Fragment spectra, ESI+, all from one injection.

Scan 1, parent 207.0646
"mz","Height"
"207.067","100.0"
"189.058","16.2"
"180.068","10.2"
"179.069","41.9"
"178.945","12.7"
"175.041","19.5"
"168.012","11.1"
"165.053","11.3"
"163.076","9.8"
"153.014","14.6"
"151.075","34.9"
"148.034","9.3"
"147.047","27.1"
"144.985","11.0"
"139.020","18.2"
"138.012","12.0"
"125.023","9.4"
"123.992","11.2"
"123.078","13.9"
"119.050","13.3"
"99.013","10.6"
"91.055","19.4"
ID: Composition C11H11O4+; not identified further. Retention time: 32 s.

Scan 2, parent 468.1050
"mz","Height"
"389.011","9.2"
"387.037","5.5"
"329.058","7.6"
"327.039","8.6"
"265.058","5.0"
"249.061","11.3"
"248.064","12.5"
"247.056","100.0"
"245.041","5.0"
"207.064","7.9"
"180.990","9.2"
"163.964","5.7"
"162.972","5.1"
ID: Candidate ion formulas, none certain: C17H23N3NaO9S+ 0.12. Retention time: 138 s.

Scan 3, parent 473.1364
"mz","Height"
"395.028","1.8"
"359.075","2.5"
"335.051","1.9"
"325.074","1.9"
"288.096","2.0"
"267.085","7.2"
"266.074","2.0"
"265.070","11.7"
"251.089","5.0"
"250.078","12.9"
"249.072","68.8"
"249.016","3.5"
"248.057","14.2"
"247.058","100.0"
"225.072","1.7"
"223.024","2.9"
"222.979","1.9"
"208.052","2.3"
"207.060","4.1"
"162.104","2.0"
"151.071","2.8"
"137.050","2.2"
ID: Candidate ion formulas, none certain: C23H25N2O7S+ 0.12. Retention time: 152 s.

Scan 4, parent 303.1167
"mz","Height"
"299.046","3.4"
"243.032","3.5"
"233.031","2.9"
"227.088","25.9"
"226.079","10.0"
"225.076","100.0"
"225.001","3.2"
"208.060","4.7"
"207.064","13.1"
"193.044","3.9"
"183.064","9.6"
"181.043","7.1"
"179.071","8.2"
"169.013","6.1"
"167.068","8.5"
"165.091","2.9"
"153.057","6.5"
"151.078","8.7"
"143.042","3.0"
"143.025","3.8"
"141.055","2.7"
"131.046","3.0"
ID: Candidate ion formulas, none certain: C12H19N2O7+ 0.12. Retention time: 158 s.

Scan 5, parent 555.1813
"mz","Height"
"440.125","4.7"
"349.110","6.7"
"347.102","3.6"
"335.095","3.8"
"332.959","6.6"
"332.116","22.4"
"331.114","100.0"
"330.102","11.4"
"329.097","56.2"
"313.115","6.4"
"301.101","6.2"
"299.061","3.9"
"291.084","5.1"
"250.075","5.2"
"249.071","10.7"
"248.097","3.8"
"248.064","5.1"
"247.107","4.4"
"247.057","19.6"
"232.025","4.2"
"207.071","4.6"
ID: Candidate ion formulas, none certain: C24H31N2O13+ 0.14. Retention time: 158 s.

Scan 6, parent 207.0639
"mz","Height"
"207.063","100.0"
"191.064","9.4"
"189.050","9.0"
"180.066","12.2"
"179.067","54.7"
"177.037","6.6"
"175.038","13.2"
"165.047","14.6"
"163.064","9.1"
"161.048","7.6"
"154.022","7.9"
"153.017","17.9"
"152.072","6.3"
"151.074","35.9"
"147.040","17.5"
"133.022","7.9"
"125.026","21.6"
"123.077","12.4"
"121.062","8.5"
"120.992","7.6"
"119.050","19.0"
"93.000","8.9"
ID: Best ion formula, uncertain: C11H11O4+. Retention time: 159 s.

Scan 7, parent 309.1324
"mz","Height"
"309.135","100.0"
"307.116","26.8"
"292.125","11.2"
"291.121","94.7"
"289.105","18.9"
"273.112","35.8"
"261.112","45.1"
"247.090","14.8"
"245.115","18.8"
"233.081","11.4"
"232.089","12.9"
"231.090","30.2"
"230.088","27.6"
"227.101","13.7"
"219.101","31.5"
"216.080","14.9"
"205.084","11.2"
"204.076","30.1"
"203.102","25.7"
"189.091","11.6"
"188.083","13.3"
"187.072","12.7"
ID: Best ion formula, uncertain: C16H21O6+. Retention time: 168 s.
Fragment ions: 189.091: C12H13O2+; 205.084: C12H13O3+; 219.101: C13H15O3+ loss of C3H6O3; 233.081: C13H13O4+ loss of C3H8O2; 245.115: C15H17O3+ loss of CH2O2 + H2O; 261.112: C15H17O4+ loss of CH4O2; 273.112: C16H17O4+ loss of 2 H2O; 291.121: C16H19O5+ loss of H2O; 309.135: C16H21O6+ precursor
Candidates for C16H20O6 [M+H]+, with the chance of each: 33% Monocerin, CCCC1CC2OC(=O)c3c(cc(OC)c(OC)c3O)C2O1; 67% something else

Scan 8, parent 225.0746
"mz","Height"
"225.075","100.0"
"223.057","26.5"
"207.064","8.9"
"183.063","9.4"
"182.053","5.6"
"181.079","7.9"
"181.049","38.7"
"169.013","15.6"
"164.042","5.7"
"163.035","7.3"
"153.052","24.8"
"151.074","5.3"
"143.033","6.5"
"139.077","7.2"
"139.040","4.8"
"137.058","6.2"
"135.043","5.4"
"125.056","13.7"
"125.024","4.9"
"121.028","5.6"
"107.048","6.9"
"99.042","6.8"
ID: Best ion formula, uncertain: C11H13O5+. Retention time: 172 s.

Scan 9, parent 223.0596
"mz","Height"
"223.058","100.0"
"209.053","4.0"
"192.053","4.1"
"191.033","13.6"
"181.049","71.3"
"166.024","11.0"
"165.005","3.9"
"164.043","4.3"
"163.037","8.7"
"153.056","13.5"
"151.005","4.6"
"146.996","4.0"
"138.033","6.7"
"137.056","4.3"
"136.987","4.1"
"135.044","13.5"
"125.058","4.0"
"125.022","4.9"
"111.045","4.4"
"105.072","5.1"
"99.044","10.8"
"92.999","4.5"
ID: Mass differences fit CH4O to 191.033, C2H2O to 181.049. Retention time: 175 s.

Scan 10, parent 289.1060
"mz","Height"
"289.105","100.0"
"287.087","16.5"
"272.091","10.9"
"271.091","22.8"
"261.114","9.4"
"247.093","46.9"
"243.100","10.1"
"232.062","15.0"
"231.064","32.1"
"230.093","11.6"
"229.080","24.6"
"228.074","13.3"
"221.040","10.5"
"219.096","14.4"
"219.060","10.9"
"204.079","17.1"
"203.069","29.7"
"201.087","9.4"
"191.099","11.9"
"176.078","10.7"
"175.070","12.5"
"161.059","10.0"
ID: Best ion formula, uncertain: C16H17O5+. Retention time: 180 s.

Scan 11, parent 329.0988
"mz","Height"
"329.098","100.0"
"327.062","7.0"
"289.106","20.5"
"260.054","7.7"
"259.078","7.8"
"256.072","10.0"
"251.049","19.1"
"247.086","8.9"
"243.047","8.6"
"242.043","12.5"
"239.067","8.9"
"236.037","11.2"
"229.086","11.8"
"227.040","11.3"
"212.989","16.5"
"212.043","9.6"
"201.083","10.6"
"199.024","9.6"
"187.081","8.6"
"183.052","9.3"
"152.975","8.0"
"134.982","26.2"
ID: No confident match or formula. Retention time: 191 s.

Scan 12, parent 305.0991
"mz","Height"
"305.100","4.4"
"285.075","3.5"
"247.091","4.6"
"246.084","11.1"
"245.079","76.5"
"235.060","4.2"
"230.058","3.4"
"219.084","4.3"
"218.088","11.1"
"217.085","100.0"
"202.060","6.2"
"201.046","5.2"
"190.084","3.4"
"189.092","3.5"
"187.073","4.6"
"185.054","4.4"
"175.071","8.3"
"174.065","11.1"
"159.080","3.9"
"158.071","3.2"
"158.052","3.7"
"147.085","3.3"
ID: Ion C16H17O6+, likely [M+H]+ of C16H16O6; structure open. Retention time: 197 s.
Fragment ions: 217.085: C13H13O3+ loss of C3H4O3; 235.060: C12H11O5+ loss of C4H6O; 245.079: C14H13O4+ loss of C2H4O2

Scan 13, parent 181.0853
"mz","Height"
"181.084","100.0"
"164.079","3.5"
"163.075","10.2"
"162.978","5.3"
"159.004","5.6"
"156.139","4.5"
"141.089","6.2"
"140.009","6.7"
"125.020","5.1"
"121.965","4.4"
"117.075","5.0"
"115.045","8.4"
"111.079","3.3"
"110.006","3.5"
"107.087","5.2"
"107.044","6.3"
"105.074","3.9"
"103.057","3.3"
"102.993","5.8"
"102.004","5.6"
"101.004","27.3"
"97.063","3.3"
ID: Best ion formula, uncertain: C10H13O3+. Retention time: 199 s.

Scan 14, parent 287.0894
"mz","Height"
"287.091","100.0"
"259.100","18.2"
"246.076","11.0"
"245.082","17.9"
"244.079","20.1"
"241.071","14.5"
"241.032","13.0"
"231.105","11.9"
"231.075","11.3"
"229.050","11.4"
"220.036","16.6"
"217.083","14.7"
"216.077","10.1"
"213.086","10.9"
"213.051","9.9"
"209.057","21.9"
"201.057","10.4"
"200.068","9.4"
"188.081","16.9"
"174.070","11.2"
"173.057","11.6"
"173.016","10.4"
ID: Best ion formula, uncertain: C16H15O5+. Another ion of the same compound would help confirm this. Much of the strong signal is not assigned to this ion. Retention time: 199 s.

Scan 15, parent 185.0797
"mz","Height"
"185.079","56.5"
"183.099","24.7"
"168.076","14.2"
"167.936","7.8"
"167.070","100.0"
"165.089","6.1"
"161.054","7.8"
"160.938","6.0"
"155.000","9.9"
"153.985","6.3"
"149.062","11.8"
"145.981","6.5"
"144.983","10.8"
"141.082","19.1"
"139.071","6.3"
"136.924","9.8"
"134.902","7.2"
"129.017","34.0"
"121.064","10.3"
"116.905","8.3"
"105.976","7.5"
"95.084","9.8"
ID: Ion C9H13O4+, likely [M+H]+ of C9H12O4; structure open. Retention time: 200 s.
Fragment ions: 121.064: C8H9O+ loss of CH2O2 + H2O; 129.017: C5H5O4+ loss of C4H8; 167.070: C9H11O3+ loss of H2O; 185.079: C9H13O4+ precursor

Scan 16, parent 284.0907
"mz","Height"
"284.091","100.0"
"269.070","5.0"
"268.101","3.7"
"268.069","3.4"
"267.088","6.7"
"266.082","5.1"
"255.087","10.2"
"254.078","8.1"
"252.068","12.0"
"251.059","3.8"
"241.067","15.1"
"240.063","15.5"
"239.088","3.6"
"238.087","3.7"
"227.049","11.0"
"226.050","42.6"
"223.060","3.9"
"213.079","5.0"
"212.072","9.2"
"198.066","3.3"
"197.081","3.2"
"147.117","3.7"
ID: Ion C16H14NO4+, likely [M+H]+ of C16H13NO4; structure open. Retention time: 224 s.
Fragment ions: 212.072: C13H10NO2+ loss of C3H4O2; 226.050: C13H8NO3+ loss of C3H6O; 238.087: C15H12NO2+ loss of CH2O2; 254.078: C15H12NO3+ loss of CH2O; 266.082: C16H12NO3+ loss of H2O; 284.091: C16H14NO4+ precursor

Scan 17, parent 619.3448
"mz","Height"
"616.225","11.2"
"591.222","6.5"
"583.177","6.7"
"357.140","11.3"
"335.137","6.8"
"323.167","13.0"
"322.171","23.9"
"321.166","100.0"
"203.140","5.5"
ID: Best ion formula, uncertain: C32H52NaO10+. Retention time: 244 s.
Fragment ions: 203.140: C12H20NaO+

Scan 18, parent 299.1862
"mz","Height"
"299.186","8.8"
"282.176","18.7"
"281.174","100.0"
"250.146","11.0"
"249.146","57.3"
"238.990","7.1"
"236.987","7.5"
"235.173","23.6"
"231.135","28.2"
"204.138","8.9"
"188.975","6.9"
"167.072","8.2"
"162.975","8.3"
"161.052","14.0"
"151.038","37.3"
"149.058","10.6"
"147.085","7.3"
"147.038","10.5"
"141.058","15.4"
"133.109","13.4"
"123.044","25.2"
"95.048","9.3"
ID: Tentatively Artemether, COC1OC2OC3(C)CCC4C(C)CCC(C1C)C24OO3 (C16H26O5, [M+H]+). Retention time: 244 s.
Fragment ions: 95.048: C6H7O+; 123.044: C7H7O2+; 149.058: C9H9O2+; 151.038: C8H7O3+; 167.072: C9H11O3+; 249.146: C15H21O3+ loss of CH6O2; 281.174: C16H25O4+ loss of H2O; 299.186: C16H27O5+ precursor
Candidates for C16H26O5 [M+H]+, with the chance of each: 58% Artemether, COC1OC2OC3(C)CCC4C(C)CCC(C1C)C24OO3; 42% something else

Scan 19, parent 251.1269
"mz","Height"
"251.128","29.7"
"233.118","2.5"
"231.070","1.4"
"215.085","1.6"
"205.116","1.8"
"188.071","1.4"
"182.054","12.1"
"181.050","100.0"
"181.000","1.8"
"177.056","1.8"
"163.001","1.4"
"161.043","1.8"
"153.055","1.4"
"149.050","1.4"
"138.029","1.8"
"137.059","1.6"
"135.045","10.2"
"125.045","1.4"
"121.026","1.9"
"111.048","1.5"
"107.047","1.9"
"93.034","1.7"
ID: Candidate ion formulas, none certain: C14H19O4+ 0.90. If right, neutral C14H18O4, [M+H]+. If C14H19O4+: fragment formulas: 181.050 C9H9O4+, 135.045 C8H7O2+. Retention time: 257 s.

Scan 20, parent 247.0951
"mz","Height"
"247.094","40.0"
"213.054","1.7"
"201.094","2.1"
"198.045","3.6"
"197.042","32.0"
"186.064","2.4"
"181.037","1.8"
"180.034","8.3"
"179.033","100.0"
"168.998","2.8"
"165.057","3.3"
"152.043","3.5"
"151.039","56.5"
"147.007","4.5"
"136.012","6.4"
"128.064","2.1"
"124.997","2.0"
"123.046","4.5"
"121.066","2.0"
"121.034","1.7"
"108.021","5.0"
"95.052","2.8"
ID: Ion C14H15O4+, likely [M+H]+ of C14H14O4; structure open. Retention time: 320 s.
Fragment ions: 151.039: C8H7O3+ loss of C6H8O; 179.033: C9H7O4+ loss of C5H8; 247.094: C14H15O4+ precursor

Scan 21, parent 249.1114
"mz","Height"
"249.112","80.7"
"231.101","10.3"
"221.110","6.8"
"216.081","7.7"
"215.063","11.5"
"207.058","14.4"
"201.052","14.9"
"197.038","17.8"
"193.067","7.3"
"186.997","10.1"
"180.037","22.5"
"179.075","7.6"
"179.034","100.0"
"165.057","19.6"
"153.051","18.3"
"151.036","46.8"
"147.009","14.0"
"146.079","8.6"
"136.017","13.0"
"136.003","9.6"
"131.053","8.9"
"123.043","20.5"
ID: Best ion formula, uncertain: C14H17O4+. Retention time: 336 s.

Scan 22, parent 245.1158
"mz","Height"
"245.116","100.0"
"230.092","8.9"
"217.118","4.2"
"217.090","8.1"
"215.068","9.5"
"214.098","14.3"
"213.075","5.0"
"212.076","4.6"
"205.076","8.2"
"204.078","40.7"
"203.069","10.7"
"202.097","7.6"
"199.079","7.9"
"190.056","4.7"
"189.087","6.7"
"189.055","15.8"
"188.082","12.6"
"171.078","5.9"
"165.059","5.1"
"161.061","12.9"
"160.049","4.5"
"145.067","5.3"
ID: Best ion formula, uncertain: C15H17O3+. Retention time: 371 s.
Fragment ions: 189.055: C11H9O3+ loss of C4H8; 203.069: C12H11O3+ loss of C3H6; 215.068: C13H11O3+ loss of C2H6; 245.116: C15H17O3+ precursor

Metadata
Study organism: Fungi
Mass spectrometer: maXis
Study design: A collection of fungal isolates from varied environments profiled by LC-MS on a maXis instrument for the GNPS platform.
Method: maXis
Project: Fungi Collection
